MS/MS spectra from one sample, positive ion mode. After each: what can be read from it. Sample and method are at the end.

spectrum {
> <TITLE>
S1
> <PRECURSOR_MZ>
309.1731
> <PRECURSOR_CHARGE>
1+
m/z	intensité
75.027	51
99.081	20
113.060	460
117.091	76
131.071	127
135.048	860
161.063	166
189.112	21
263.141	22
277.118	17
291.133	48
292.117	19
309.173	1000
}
Tentative composition C14H29O5S+. Estimated probability 0.59. It comes off at 3.6 min.
Fragment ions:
75.027 C3H7S+
113.060 C6H9O2+
117.091 C6H13O2+
131.071 C6H11O3+
135.048 C5H11O2S+
161.063 C7H13O2S+
309.173 C14H29O5S+ precursor

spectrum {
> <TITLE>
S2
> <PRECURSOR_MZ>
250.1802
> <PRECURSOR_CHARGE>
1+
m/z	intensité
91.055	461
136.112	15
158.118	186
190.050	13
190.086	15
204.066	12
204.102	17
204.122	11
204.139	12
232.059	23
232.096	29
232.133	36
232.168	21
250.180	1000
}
Likely formula C15H23NO2 ([M+H]+, ion C15H24NO2+). This scan alone may not settle the call. Estimated probability 0.81. It comes off at 3.7 min.
Possible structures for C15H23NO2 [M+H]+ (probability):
6-(1-phenylpropan-2-ylamino)hexanoic acid, CC(Cc1ccccc1)NCCCCCC(=O)O: 0.47
4-methyl-2-(1-phenylpropan-2-ylamino)pentanoic acid, CC(C)CC(NC(C)Cc1ccccc1)C(=O)O: 0.04
none of these: 0.49
Fragment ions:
91.055 C7H7+
158.118 C8H16NO2+ loss of C7H8
250.180 C15H24NO2+ precursor

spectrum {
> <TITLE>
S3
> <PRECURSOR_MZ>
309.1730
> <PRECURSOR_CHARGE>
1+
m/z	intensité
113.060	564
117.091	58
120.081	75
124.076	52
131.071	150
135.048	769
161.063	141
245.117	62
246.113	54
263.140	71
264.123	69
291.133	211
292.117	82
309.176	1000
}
Tentative composition C14H29O5S+. Estimated probability 0.59. It comes off at 3.7 min.
Fragment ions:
113.060 C6H9O2+
117.091 C6H13O2+
131.071 C6H11O3+
135.048 C5H11O2S+
161.063 C7H13O2S+
309.176 C14H29O5S+ precursor

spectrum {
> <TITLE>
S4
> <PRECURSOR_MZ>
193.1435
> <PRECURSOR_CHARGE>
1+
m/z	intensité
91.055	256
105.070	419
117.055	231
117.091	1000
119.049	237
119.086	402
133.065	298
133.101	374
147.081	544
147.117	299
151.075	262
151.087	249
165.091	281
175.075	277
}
Likely formula C9H20O4 ([M+H]+, ion C9H21O4+). It comes off at 3.8 min.

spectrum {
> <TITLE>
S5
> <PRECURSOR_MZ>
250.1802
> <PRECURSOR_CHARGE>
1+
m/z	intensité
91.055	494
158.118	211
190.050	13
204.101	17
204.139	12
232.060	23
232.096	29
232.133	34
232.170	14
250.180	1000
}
Likely formula C15H24NO2 ([M]+, ion C15H24NO2+). Estimated probability 0.89. It comes off at 3.8 min.
Possible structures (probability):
C[N+](C)(CCCCCC(=O)O)Cc1ccccc1 as [M]+ (in silico): 0.21
8-(benzylamino)octanoic acid, O=C(O)CCCCCCCNCc1ccccc1 as [M+H]+: 0.03
none of these: 0.76
Fragment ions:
91.055 C7H7+
158.118 C8H16NO2+ loss of C7H8
250.180 C15H24NO2+ precursor

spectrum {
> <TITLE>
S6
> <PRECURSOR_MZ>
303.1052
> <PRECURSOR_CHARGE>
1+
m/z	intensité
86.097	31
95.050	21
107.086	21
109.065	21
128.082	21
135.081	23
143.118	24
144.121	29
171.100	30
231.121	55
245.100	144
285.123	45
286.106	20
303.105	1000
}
By mass alone: 135.081 C9H11O+, 128.082 C5H10N3O+, 109.065 C7H9O+, 107.086 C8H11+, 95.050 C6H7O+, 86.097 C5H12N+. It comes off at 3.8 min.

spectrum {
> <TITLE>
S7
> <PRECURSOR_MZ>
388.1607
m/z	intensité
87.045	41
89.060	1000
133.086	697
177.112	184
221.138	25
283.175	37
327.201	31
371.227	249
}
Likely formula C17H22O9 ([M+NH4]+, ion C17H26NO9+). Estimated probability 0.87. It comes off at 3.8 min.
Fragment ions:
87.045 C4H7O2+
89.060 C4H9O2+
133.086 C6H13O3+
177.112 C8H17O4+

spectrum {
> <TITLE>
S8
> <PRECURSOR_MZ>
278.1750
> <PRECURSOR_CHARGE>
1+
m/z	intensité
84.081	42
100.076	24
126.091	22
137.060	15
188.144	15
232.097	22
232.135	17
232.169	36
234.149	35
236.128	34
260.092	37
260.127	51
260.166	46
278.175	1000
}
Likely formula C16H23NO3 ([M+H]+, ion C16H24NO3+). Estimated probability 0.74. It comes off at 3.8 min.
Possible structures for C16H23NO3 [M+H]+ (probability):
Grandisine A, CC1CC(=O)C2=C(O1)C1C(CCN3CCCC13)OC2C: 0.17
CC1CC2=C(C(=O)C3C(CCN4CCCC34)O2)C(C)O1: 0.08
none of these: 0.75
Fragment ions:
84.081 C5H10N+
100.076 C5H10NO+
126.091 C7H12NO+
137.060 C8H9O2+
188.144 C13H18N+ loss of C3H6O3
232.135 C14H18NO2+ loss of C2H6O
232.169 C15H22NO+ loss of CH2O2
234.149 C14H20NO2+ loss of C2H4O
236.128 C13H18NO3+ loss of C3H6
260.166 C16H22NO2+ loss of H2O
278.175 C16H24NO3+ precursor

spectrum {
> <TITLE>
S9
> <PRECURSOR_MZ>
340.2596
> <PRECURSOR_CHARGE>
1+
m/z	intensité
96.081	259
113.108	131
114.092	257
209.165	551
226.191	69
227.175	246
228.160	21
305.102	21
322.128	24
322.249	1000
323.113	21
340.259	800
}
[M+H]+ of C18H33N3O3, probably O=C1CCCCCNC(=O)CCCCCNC(=O)CCCCCN1. Likely class: Lactams. Estimated probability 0.75. It comes off at 3.9 min.
Possible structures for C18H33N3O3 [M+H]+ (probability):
O=C1CCCCCNC(=O)CCCCCNC(=O)CCCCCN1: 0.75
none of these: 0.25
Fragment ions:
96.081 C6H10N+
113.108 C6H13N2+
114.092 C6H12NO+
209.165 C12H21N2O+
226.191 C12H24N3O+
227.175 C12H23N2O2+
322.249 C18H32N3O2+ loss of H2O
340.259 C18H34N3O3+ precursor

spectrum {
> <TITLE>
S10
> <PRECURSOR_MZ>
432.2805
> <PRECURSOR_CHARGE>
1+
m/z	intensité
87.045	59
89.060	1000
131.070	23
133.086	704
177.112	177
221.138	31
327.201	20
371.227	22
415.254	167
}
[M+NH4]+ of C18H38O10, probably Nonaethylene glycol, OCCOCCOCCOCCOCCOCCOCCOCCOCCO. Likely class: Organooxygen compounds. Estimated probability 0.88. It comes off at 4.0 min.
Possible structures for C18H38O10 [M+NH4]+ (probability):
Nonaethylene glycol, OCCOCCOCCOCCOCCOCCOCCOCCOCCO: 0.88
none of these: 0.12
Fragment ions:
87.045 C4H7O2+
89.060 C4H9O2+
133.086 C6H13O3+
177.112 C8H17O4+
415.254 C18H39O10+ loss of NH3

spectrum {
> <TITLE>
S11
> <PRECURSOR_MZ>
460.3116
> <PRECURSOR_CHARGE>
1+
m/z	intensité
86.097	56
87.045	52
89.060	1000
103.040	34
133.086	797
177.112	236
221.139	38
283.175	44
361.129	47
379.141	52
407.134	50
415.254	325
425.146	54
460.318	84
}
[M+NH4]+ of C20H42O10; best candidate, uncertain: PEG-10EO, CCOCCOCCOCCOCCOCCOCCOCCOCCOCCO. Estimated probability 0.53. It comes off at 4.0 min.
Possible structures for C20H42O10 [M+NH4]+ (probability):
PEG-10EO, CCOCCOCCOCCOCCOCCOCCOCCOCCOCCO: 0.53
none of these: 0.47
Fragment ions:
87.045 C4H7O2+
89.060 C4H9O2+
133.086 C6H13O3+
177.112 C8H17O4+
283.175 C12H27O7+
415.254 C18H39O10+ loss of C2H7N
460.318 C20H46NO10+ precursor

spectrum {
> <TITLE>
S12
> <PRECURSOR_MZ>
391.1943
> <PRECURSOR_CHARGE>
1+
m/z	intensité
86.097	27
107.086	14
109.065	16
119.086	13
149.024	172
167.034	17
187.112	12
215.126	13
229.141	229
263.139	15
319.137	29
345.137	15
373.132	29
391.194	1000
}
Neutral losses: C6H10O5 to 229.141. By mass alone: 119.086 C9H11+, 109.065 C7H9O+, 107.086 C8H11+, 86.097 C5H12N+. It comes off at 4.0 min.

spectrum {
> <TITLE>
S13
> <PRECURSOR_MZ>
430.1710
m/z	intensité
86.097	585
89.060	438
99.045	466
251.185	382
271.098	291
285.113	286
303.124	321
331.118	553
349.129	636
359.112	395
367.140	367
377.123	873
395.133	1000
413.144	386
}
The ion is C19H28NO10+. Estimated probability 1.00. It comes off at 4.1 min.
Fragment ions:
89.060 C4H9O2+
99.045 C5H7O2+
271.098 C16H15O4+
285.113 C17H17O4+
303.124 C17H19O5+
331.118 C18H19O6+ loss of CH9NO4
349.129 C18H21O7+ loss of CH7NO3
367.140 C18H23O8+ loss of CH5NO2
377.123 C19H21O8+ loss of 2 H2O + NH3

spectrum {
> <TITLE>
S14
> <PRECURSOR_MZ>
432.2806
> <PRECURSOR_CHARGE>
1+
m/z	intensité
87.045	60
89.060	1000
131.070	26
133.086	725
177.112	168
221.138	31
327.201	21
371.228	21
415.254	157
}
[M+NH4]+ of C18H38O10, probably Nonaethylene glycol, OCCOCCOCCOCCOCCOCCOCCOCCOCCO. Likely class: Organooxygen compounds. Estimated probability 0.88. It comes off at 4.1 min.
Possible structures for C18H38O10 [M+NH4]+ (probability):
Nonaethylene glycol, OCCOCCOCCOCCOCCOCCOCCOCCOCCO: 0.88
none of these: 0.12
Fragment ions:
87.045 C4H7O2+
89.060 C4H9O2+
133.086 C6H13O3+
177.112 C8H17O4+
415.254 C18H39O10+ loss of NH3

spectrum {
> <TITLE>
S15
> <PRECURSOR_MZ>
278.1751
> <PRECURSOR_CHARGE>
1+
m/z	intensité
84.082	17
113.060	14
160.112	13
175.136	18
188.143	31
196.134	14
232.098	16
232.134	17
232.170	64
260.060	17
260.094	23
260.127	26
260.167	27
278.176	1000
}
Likely formula C16H23NO3 ([M+H]+, ion C16H24NO3+). Estimated probability 0.80. It comes off at 4.1 min.
Fragment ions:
84.082 C5H10N+
113.060 C6H9O2+
160.112 C11H14N+
175.136 C12H17N+•
188.143 C13H18N+ loss of C3H6O3
196.134 C11H18NO2+ loss of C5H6O
232.134 C14H18NO2+ loss of C2H6O
232.170 C15H22NO+ loss of CH2O2
278.176 C16H24NO3+ precursor

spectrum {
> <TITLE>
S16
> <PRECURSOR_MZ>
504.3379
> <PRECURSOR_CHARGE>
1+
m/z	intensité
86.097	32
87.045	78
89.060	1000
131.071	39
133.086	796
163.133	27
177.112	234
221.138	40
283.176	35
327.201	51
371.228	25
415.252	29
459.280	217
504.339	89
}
[M+NH4]+ of C22H46O11; best candidate, uncertain: CCOCCOCCOCCOCCOCCOCCOCCOCCOCCOCCO. Likely class: Organooxygen compounds. Estimated probability 0.63. It comes off at 4.2 min.
Possible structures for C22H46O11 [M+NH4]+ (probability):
CCOCCOCCOCCOCCOCCOCCOCCOCCOCCOCCO: 0.63
OCCOCCOCCOCCOCCCCOCCOCCOCCOCCOCCO: 0.03
none of these: 0.34
Fragment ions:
87.045 C4H7O2+
89.060 C4H9O2+
133.086 C6H13O3+
177.112 C8H17O4+
221.138 C10H21O5+
459.280 C20H43O11+ loss of C2H7N
504.339 C22H50NO11+ precursor

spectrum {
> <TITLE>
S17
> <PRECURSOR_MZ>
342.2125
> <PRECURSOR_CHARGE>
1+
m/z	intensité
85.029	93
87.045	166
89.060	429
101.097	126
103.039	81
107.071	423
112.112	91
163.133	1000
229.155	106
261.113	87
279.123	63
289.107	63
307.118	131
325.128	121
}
[M+NH4]+ of C14H28O8; a weak lead is CCCCOCCOCCOC1OC(CO)C(O)C(O)C1O or something close to it. Estimated probability 0.50. It comes off at 4.4 min.
Possible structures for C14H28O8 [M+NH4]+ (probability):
CCCCOCCOCCOC1OC(CO)C(O)C(O)C1O: 0.43
none of these: 0.57
Fragment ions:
85.029 C4H5O2+
87.045 C4H7O2+
89.060 C4H9O2+
101.097 C6H13O+
103.039 C4H7O3+
107.071 C4H11O3+
163.133 C8H19O3+

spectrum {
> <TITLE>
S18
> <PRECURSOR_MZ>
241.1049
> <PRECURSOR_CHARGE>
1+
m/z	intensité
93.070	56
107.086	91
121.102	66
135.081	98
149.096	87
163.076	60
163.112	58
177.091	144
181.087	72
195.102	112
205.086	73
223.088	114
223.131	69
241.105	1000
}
No confident match or formula. It comes off at 4.4 min.

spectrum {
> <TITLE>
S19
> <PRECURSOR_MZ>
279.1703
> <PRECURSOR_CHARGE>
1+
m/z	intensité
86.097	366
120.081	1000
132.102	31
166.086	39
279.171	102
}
[M+H]+ of C15H22N2O3; a weak lead is H-Phe-Leu-OH, CC(C)CC(NC(=O)C(N)Cc1ccccc1)C(=O)O or something close to it. Likely class: Carboxylic acids and derivatives. Estimated probability 0.55. It comes off at 4.4 min.
Fragment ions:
86.097 C5H12N+
120.081 C8H10N+
279.171 C15H23N2O3+ precursor

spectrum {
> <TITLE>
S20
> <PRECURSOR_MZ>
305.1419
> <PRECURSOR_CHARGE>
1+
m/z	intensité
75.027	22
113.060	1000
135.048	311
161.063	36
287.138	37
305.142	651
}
Tentative composition C14H25O5S+. Estimated probability 0.76. It comes off at 4.4 min.
Fragment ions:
113.060 C6H9O2+
135.048 C5H11O2S+
305.142 C14H25O5S+ precursor

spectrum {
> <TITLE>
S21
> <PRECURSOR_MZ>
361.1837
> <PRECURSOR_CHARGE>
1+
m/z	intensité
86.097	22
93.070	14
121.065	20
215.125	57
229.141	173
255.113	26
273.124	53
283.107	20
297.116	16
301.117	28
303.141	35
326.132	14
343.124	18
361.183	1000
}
Neutral losses: C5H8O4 to 229.141. By mass alone: 121.065 C8H9O+, 93.070 C7H9+, 86.097 C5H12N+. It comes off at 4.5 min.

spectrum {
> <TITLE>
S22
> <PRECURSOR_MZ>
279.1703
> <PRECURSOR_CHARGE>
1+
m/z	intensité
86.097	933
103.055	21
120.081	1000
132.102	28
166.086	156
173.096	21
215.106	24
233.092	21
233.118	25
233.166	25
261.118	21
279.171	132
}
[M+H]+ of C15H22N2O3; a weak lead is H-Leu-Phe-OH, CC(C)CC(N)C(=O)NC(Cc1ccccc1)C(=O)O or something close to it. Likely class: Carboxylic acids and derivatives. Estimated probability 0.52. It comes off at 4.5 min.
Possible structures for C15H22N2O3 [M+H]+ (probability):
H-Leu-Phe-OH, CC(C)CC(N)C(=O)NC(Cc1ccccc1)C(=O)O: 0.52
H-Ile-Phe, CCC(C)C(N)C(=O)NC(Cc1ccccc1)C(=O)O: 0.06
none of these: 0.42
Fragment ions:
86.097 C5H12N+
120.081 C8H10N+
166.086 C9H12NO2+
279.171 C15H23N2O3+ precursor

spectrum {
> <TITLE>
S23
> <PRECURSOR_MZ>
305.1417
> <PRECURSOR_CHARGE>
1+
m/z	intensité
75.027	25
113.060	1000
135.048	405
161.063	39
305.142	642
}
Tentative composition C14H25O5S+. Estimated probability 0.76. It comes off at 4.5 min.
Fragment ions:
113.060 C6H9O2+
135.048 C5H11O2S+
305.142 C14H25O5S+ precursor

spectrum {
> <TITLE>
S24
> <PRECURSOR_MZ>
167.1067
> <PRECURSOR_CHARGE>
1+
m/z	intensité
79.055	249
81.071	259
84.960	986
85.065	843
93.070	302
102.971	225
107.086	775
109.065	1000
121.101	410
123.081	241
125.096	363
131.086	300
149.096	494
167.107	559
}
Likely formula C10H14O2 ([M+H]+, ion C10H15O2+). Estimated probability 0.83. It comes off at 4.5 min.
Fragment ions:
79.055 C6H7+ loss of C4H8O2
81.071 C6H9+ loss of C4H6O2
85.065 C5H9O+ loss of C5H6O
93.070 C7H9+ loss of C3H6O2
107.086 C8H11+ loss of C2H4O2
109.065 C7H9O+ loss of C3H6O
121.101 C9H13+ loss of CH2O2
123.081 C8H11O+ loss of C2H4O
125.096 C8H13O+ loss of C2H2O
131.086 C10H11+ loss of 2 H2O
149.096 C10H13O+ loss of H2O
167.107 C10H15O2+ precursor

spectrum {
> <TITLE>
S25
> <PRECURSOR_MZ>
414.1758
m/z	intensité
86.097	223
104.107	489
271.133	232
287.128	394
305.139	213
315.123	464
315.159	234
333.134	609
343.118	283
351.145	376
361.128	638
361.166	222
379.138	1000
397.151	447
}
The ion is C19H28NO9+. Estimated probability 1.00. It comes off at 4.6 min.
Fragment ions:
271.133 C17H19O3+
287.128 C17H19O4+
305.139 C17H21O5+
315.123 C18H19O5+ loss of CH9NO4
333.134 C18H21O6+ loss of CH7NO3
343.118 C19H19O6+ loss of H9NO3
351.145 C18H23O7+ loss of CH5NO2
361.128 C19H21O7+ loss of 2 H2O + NH3
397.151 C19H25O9+ loss of NH3

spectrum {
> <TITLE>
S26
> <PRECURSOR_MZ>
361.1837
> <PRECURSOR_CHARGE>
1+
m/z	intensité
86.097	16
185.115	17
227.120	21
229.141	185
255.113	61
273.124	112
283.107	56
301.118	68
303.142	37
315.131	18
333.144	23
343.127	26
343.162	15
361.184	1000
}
Tentative composition C15H30NaO8+. Another ion of the same compound would help confirm this. It comes off at 4.6 min.

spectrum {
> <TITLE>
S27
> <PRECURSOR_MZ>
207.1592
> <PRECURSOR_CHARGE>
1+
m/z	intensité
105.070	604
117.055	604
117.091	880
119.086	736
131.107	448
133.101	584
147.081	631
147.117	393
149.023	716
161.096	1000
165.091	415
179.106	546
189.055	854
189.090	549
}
The ion is C10H23O4+. This scan alone may not settle the call. It comes off at 4.6 min.

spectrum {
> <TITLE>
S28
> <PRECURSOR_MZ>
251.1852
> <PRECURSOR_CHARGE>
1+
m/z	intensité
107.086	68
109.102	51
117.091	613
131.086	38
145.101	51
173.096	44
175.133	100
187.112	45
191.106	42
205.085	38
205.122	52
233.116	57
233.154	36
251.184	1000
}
Tentative formulas, best first: C12H27O5+ (score 0.62, explains 57%). Top candidate: [M+H]+ of C12H26O5. Assuming C12H27O5+: fragment formulas: 175.133 C9H19O3+, 131.086 C10H11+, 117.091 C6H13O2+, 109.102 C8H13+, 107.086 C8H11+. It comes off at 4.7 min.

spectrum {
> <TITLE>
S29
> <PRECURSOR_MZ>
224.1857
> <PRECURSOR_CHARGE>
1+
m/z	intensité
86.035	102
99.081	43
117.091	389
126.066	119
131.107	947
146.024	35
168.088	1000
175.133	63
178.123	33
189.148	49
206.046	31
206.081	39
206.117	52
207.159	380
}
Likely formula C10H22O4 ([M+NH4]+, ion C10H26NO4+). Likely class: Organooxygen compounds. Estimated probability 0.92. It comes off at 4.7 min.
Possible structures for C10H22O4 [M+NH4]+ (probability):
3-[3-(3-methoxypropoxy)propoxy]propan-1-ol, COCCCOCCCOCCCO: 0.09
COCC(C)OCC(C)OCC(C)O: 0.04
none of these: 0.87
Fragment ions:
99.081 C6H11O+
117.091 C6H13O2+
131.107 C7H15O2+ loss of C3H11NO2
175.133 C9H19O3+ loss of CH7NO
189.148 C10H21O3+ loss of H2O + NH3
207.159 C10H23O4+ loss of NH3

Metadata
Source given for the study: environmental samples
Acquired on: Q Exactive
Preparation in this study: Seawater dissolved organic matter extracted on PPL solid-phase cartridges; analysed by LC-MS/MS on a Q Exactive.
Extract: PPL solid phase extraction
Setting: coastal survey (SMART)
Material: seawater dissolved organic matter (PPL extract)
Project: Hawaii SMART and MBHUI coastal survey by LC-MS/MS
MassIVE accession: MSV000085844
